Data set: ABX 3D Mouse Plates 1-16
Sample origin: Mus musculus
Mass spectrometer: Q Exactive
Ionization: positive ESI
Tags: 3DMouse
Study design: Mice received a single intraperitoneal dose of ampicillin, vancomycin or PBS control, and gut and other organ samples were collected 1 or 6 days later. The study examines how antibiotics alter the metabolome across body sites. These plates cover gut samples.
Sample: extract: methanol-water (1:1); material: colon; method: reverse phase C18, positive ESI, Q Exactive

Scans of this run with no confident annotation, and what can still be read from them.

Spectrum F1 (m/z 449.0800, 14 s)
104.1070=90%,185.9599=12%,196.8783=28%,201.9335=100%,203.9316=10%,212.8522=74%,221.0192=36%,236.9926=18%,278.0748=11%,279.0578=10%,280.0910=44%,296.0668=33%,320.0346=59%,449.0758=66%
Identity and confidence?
Fragments with one fitting formula: 104.1070 C5H14NO+.

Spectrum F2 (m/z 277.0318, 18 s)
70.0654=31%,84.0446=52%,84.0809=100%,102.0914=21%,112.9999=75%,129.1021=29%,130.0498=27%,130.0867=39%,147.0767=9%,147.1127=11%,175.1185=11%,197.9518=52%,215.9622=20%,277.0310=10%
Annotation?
Fragments with one fitting formula: 130.0498 C5H8NO3+, 84.0446 C4H6NO+, 70.0654 C4H8N+.

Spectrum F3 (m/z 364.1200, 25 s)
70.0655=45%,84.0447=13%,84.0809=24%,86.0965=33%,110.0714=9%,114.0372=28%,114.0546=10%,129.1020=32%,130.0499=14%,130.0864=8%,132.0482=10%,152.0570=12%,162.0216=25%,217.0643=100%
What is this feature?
Tentative composition C12H23NNaO10+. Another ion of the same compound would help confirm this. Much of the strong signal is not assigned to this ion.

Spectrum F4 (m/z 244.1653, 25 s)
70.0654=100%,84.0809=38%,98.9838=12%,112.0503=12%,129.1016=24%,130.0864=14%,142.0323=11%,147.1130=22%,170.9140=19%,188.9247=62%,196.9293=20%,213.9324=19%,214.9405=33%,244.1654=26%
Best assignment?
Ion C11H22N3O3+, likely [M+H]+ of C11H21N3O3; structure open. Class: Carboxylic acids and derivatives. A better scan would help confirm this.
Assigned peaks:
  244.1654 C11H22N3O3+ precursor
  147.1130 C6H15N2O2+ (C5H7NO lost)
  130.0864 C6H12NO2+
  129.1016 C6H13N2O+
  112.0503 C4H6N3O+
  84.0809 C5H10N+
  70.0654 C4H8N+

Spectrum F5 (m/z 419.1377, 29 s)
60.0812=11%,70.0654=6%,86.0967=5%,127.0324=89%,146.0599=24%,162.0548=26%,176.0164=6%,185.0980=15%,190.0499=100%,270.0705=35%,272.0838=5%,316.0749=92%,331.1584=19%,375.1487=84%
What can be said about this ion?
Mass differences fit CO2 to 375.1487. Candidate ion formulas, none certain: C19H23N4O5S+ 0.74. The first would be C19H22N4O5S as [M+H]+. Assuming C19H23N4O5S+: peaks explained: 375.1487 C18H23N4O3S+, 331.1584 C17H23N4OS+, 316.0749 C15H14N3O3S+, 190.0499 C10H8NO3+, 176.0164 C9H6NOS+, 162.0548 C9H8NO2+, 146.0599 C9H8NO+, 127.0324 C5H7N2S+, 86.0967 C5H12N+, 70.0654 C4H8N+, 60.0812 C3H10N+.

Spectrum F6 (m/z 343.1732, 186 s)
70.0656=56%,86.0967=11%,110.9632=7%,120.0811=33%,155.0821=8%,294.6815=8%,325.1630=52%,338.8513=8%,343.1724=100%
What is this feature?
Mass differences fit H2O to 325.1630. Fragments with one fitting formula: 155.0821 C7H11N2O2+, 120.0811 C8H10N+, 86.0967 C5H12N+, 70.0656 C4H8N+.

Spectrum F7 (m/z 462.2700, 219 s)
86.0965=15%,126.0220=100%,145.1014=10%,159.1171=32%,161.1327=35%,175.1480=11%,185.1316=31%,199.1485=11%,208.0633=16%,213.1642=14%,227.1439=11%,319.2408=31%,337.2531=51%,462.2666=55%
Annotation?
Fragments with one fitting formula: 161.1327 C12H17+, 159.1171 C12H15+, 145.1014 C11H13+, 86.0965 C5H12N+.

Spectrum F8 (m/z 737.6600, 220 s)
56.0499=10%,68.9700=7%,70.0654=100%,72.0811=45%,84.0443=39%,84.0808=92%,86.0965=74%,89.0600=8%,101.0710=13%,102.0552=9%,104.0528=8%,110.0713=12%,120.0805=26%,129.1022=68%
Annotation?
Fragments with one fitting formula: 129.1022 C6H13N2O+, 120.0805 C8H10N+, 110.0713 C5H8N3+, 102.0552 C4H8NO2+, 101.0710 C4H9N2O+, 89.0600 C4H9O2+, 86.0965 C5H12N+, 84.0808 C5H10N+, 84.0443 C4H6NO+, 72.0811 C4H10N+, 70.0654 C4H8N+, 56.0499 C3H6N+.

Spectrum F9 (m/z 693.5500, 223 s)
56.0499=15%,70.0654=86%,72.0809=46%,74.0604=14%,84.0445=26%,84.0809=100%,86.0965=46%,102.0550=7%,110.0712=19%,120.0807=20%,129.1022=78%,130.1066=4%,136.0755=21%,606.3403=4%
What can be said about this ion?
Fragments with one fitting formula: 136.0755 C8H10NO+, 129.1022 C6H13N2O+, 120.0807 C8H10N+, 110.0712 C5H8N3+, 102.0550 C4H8NO2+, 86.0965 C5H12N+, 84.0809 C5H10N+, 84.0445 C4H6NO+, 74.0604 C3H8NO+, 72.0809 C4H10N+, 70.0654 C4H8N+, 56.0499 C3H6N+.

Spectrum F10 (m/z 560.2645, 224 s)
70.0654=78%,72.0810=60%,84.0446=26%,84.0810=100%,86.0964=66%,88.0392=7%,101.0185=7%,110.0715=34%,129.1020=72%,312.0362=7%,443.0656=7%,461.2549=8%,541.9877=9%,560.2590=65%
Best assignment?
Fragments with one fitting formula: 129.1020 C6H13N2O+, 110.0715 C5H8N3+, 88.0392 C3H6NO2+, 86.0964 C5H12N+, 84.0810 C5H10N+, 84.0446 C4H6NO+, 72.0810 C4H10N+, 70.0654 C4H8N+.

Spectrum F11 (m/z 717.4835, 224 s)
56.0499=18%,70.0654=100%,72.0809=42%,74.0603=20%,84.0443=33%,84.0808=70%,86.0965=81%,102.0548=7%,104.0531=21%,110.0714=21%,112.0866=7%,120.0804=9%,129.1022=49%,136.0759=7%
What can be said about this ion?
Fragments with one fitting formula: 136.0759 C8H10NO+, 129.1022 C6H13N2O+, 120.0804 C8H10N+, 112.0866 C5H10N3+, 110.0714 C5H8N3+, 102.0548 C4H8NO2+, 86.0965 C5H12N+, 84.0808 C5H10N+, 84.0443 C4H6NO+, 74.0603 C3H8NO+, 72.0809 C4H10N+, 70.0654 C4H8N+, 56.0499 C3H6N+.

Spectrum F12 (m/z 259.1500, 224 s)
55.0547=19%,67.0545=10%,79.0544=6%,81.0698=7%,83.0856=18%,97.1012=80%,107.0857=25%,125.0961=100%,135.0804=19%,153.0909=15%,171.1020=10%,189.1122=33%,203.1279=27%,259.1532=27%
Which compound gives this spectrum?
Fragments with one fitting formula: 107.0857 C8H11+, 97.1012 C7H13+, 83.0856 C6H11+, 81.0698 C6H9+, 79.0544 C6H7+, 67.0545 C5H7+, 55.0547 C4H7+.

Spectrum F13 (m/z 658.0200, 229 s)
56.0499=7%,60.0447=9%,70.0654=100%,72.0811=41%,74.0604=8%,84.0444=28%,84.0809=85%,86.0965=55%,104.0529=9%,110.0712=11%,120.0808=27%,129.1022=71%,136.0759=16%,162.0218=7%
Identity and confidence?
Fragments with one fitting formula: 136.0759 C8H10NO+, 129.1022 C6H13N2O+, 120.0808 C8H10N+, 110.0712 C5H8N3+, 86.0965 C5H12N+, 84.0809 C5H10N+, 84.0444 C4H6NO+, 74.0604 C3H8NO+, 72.0811 C4H10N+, 70.0654 C4H8N+, 60.0447 C2H6NO+, 56.0499 C3H6N+.

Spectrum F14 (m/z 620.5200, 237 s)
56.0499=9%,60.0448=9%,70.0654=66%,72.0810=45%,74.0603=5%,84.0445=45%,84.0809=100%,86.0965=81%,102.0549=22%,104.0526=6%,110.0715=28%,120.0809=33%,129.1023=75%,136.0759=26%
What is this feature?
Fragments with one fitting formula: 136.0759 C8H10NO+, 129.1023 C6H13N2O+, 120.0809 C8H10N+, 110.0715 C5H8N3+, 102.0549 C4H8NO2+, 86.0965 C5H12N+, 84.0809 C5H10N+, 84.0445 C4H6NO+, 72.0810 C4H10N+, 70.0654 C4H8N+, 60.0448 C2H6NO+, 56.0499 C3H6N+. Candidate ion formulas, none certain: C33H70N3O7+ 0.34.

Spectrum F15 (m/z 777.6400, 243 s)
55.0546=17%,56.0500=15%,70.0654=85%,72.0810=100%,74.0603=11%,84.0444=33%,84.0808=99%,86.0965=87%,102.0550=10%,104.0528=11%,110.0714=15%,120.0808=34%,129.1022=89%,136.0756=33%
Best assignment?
Fragments with one fitting formula: 136.0756 C8H10NO+, 129.1022 C6H13N2O+, 120.0808 C8H10N+, 110.0714 C5H8N3+, 102.0550 C4H8NO2+, 86.0965 C5H12N+, 84.0808 C5H10N+, 84.0444 C4H6NO+, 74.0603 C3H8NO+, 72.0810 C4H10N+, 70.0654 C4H8N+, 56.0500 C3H6N+, 55.0546 C4H7+.
